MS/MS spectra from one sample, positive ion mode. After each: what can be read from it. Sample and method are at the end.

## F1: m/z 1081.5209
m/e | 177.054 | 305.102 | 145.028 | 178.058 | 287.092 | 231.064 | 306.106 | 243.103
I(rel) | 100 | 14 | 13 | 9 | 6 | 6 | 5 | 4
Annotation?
Ion formula probably C54H81O22+. This ion alone may not settle the call. RT = 4.0 min.
Peak formulas, by exact mass: 145.028: C9H5O2+ | 177.054: C10H9O3+ | 231.064: C13H11O4+ | 243.103: C15H15O3+ | 287.092: C16H15O5+ | 305.102: C16H17O6+

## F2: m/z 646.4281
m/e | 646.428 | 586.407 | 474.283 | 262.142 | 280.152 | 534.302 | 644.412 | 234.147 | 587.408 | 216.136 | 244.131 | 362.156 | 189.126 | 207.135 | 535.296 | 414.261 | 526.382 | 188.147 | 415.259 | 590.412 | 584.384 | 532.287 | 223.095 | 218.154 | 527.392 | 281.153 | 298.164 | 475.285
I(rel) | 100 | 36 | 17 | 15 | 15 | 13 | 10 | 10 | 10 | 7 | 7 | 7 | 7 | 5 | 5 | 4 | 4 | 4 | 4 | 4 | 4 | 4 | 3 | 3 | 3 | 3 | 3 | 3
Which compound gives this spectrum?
Ion formula probably C35H61NNaO8+. RT = 8.3 min.
Peak formulas, by exact mass: 207.135: C11H20NaO2+ | 218.154: C14H20NO+ | 362.156: C17H25NNaO6+ | 414.261: C23H37NNaO4+ | 474.283: C25H41NNaO6+ | 532.287: C27H43NNaO8+ | 534.302: C27H45NNaO8+ | 586.407: C33H57NNaO6+ | 646.428: C35H61NNaO8+ (precursor)

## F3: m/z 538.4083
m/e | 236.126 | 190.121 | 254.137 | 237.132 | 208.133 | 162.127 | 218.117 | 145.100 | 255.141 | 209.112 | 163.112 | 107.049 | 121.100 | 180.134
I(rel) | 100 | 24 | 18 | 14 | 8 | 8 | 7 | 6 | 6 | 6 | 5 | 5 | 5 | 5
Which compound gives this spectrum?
Ion formula probably C31H56NO6+. RT = 8.4 min.
Peak formulas, by exact mass: 107.049: C7H7O+ | 121.100: C9H13+ | 162.127: C11H16N+ | 163.112: C11H15O+ | 190.121: C12H16NO+ | 208.133: C12H18NO2+ | 218.117: C13H16NO2+ | 236.126: C13H18NO3+ | 254.137: C13H20NO4+

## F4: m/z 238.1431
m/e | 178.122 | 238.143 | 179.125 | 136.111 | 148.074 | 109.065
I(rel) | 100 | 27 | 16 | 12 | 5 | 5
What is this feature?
Ion C13H20NO3+, likely [M+H]+ of C13H19NO3; structure open. RT = 4.3 min.
Peak formulas, by exact mass: 109.065: C7H9O+ | 136.111: C9H14N+ | 178.122: C11H16NO+ | 238.143: C13H20NO3+ (precursor)

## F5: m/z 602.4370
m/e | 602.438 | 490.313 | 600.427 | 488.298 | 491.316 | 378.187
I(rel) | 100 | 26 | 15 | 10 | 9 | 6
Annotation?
Ion formula probably C34H61NNaO6+. This scan alone may not settle the call. RT = 8.9 min.
Peak formulas, by exact mass: 378.187: C18H29NNaO6+ | 488.298: C26H43NNaO6+ | 490.313: C26H45NNaO6+ | 602.438: C34H61NNaO6+ (precursor)

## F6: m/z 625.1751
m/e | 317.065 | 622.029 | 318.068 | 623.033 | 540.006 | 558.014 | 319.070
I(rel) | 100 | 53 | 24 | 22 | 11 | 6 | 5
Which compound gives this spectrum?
The ion is C28H33O16+. This scan alone may not settle the call. RT = 3.0 min

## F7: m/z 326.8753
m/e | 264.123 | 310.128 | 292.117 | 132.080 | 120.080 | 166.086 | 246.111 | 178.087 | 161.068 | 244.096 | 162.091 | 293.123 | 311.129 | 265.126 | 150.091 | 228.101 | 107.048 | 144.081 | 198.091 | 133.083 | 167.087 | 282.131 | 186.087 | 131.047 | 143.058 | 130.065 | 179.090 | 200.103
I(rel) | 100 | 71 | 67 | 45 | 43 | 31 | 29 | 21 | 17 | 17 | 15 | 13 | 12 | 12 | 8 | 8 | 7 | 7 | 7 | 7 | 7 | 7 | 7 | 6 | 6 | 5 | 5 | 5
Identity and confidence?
Unknown. RT = 0.5 min

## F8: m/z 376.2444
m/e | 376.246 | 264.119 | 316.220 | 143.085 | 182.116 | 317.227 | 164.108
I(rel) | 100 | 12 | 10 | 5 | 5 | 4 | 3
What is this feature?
Ion formula probably C20H35NNaO4+. This scan alone may not settle the call. RT = 6.7 min.
Peak formulas, by exact mass: 143.085: C11H11+ | 164.108: C10H14NO+ | 264.119: C12H19NNaO4+ | 376.246: C20H35NNaO4+ (precursor)

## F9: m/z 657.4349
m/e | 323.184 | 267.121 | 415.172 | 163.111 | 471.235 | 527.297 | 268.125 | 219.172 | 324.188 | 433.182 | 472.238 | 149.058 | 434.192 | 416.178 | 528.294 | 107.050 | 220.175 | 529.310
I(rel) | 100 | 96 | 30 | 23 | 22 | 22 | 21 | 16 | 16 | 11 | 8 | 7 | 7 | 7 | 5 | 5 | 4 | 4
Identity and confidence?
[M+H]+ of C39H60O8; best candidate, uncertain: CC(C)(C)c1cc(CCC(=O)OCC(CO)(CO)COC(=O)CCc2cc(C(C)(C)C)c(O)c(C(C)(C)C)c2)cc(C(C)(C)C)c1O. Class: Benzene and substituted derivatives. RT = 7.3 min.
Structure candidates for C39H60O8 [M+H]+, most likely first: CC(C)(C)c1cc(CCC(=O)OCC(CO)(CO)COC(=O)CCc2cc(C(C)(C)C)c(O)c(C(C)(C)C)c2)cc(C(C)(C)C)c1O (65%) | CC(C)(C)c1cc(CCC(=O)OCC(C)(COC(=O)CCc2cc(C(C)(C)C)c(O)c(C(C)(C)C)c2)C(O)O)cc(C(C)(C)C)c1O (7%) | other (28%)
Peak formulas, by exact mass: 107.050: C7H7O+ | 163.111: C11H15O+ | 267.121: C14H19O5+ | 323.184: C18H27O5+ | 415.172: C23H27O7+ | 433.182: C23H29O8+ | 471.235: C27H35O7+ | 527.297: C31H43O7+

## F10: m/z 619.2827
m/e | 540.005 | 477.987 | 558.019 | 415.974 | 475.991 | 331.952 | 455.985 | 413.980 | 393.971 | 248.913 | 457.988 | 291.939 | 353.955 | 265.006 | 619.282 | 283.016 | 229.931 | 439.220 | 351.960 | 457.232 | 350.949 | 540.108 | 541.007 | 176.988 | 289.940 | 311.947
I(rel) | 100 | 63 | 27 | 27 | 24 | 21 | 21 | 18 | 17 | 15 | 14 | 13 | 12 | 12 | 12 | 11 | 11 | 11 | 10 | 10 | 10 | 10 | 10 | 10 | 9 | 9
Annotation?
The ion is C27H49NaO12P+. This scan alone may not settle the call. Much of the strong signal is not assigned to this ion. RT = 5.4 min

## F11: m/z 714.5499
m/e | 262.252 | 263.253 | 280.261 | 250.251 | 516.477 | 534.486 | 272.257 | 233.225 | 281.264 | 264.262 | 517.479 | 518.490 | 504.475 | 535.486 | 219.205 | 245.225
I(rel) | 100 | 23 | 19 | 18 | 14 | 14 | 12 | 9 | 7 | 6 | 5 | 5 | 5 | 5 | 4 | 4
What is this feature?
Tentatively the lipid HexCer 34:2;O3 (C40H75NO9, [M+H]+). RT = 8.7 min.
Peak formulas, by exact mass: 233.225: C17H29+ | 245.225: C18H29+ | 250.251: C17H32N+ | 262.252: C18H32N+ | 272.257: C16H34NO2+ | 504.475: C33H62NO2+ | 516.477: C34H62NO2+ | 518.490: C34H64NO2+ | 534.486: C34H64NO3+ | 535.486: C38H63O+

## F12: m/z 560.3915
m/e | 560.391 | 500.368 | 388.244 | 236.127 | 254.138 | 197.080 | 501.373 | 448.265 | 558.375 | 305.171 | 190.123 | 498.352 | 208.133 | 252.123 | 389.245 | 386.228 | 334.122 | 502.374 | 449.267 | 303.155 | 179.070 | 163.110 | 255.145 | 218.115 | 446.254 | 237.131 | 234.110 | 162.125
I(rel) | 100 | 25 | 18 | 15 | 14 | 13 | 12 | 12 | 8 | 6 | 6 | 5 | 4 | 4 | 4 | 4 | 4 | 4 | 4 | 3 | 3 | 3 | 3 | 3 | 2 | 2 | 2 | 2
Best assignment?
Ion C31H55NNaO6+, likely [M+Na]+ of C31H55NO6; structure open. RT = 8.3 min.
Peak formulas, by exact mass: 162.125: C9H17NNa+ | 163.110: C9H16NaO+ | 179.070: C10H11O3+ | 190.123: C12H16NO+ | 208.133: C12H18NO2+ | 218.115: C11H17NNaO2+ | 303.155: C16H24NaO4+ | 305.171: C16H26NaO4+ | 386.228: C21H33NNaO4+ | 388.244: C21H35NNaO4+ | 446.254: C23H37NNaO6+ | 448.265: C23H39NNaO6+ | 498.352: C29H49NNaO4+ | 500.368: C29H51NNaO4+ | 560.391: C31H55NNaO6+ (precursor)

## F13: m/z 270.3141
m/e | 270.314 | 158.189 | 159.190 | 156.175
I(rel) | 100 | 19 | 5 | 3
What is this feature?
Likely Dimethyldioctylammonium, CCCCCCCC[N+](C)(C)CCCCCCCC (C18H40N, [M]+). Class: Organonitrogen compounds. RT = 5.4 min.
Structure candidates for C18H40N [M]+, most likely first: Dimethyldioctylammonium, CCCCCCCC[N+](C)(C)CCCCCCCC (83%) | other (17%)
Peak formulas, by exact mass: 156.175: C10H22N+ | 158.189: C10H24N+ | 270.314: C18H40N+ (precursor)

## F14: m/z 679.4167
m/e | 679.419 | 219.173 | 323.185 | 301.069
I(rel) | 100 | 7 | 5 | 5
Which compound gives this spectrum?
Ion formula probably C39H60NaO8+. RT = 7.3 min.
Structure candidates for C39H60O8 [M+Na]+, most likely first: CC(C)(C)c1cc(CCC(=O)OCC(CO)(CO)COC(=O)CCc2cc(C(C)(C)C)c(O)c(C(C)(C)C)c2)cc(C(C)(C)C)c1O (40%) | other (60%)

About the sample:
Sample origin: Capsicum annuum
Acquired on: maXis
Material: dry fruit
Method: maXis QTOF, C18, positive mode
Dataset: 3D Nightshade MaXis
